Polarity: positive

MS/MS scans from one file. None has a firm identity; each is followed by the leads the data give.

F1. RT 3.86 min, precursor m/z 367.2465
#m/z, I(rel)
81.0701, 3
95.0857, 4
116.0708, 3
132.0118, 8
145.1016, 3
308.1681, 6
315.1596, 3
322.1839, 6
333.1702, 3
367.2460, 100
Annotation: Fragments with one fitting formula: 145.1016 C11H13+, 116.0708 C5H10NO2+, 95.0857 C7H11+, 81.0701 C6H9+.

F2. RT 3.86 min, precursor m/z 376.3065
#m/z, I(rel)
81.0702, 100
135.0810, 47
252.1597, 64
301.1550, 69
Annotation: Ion formula probably C20H42NO5+. (p = 0.71).
Fragment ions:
- 135.0810 C9H11O+
- 81.0702 C6H9+

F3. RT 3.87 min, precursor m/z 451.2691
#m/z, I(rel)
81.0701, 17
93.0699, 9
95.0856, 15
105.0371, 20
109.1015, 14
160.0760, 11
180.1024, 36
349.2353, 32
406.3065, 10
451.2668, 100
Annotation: Fragments with one fitting formula: 109.1015 C8H13+, 95.0856 C7H11+, 93.0699 C7H9+, 81.0701 C6H9+.
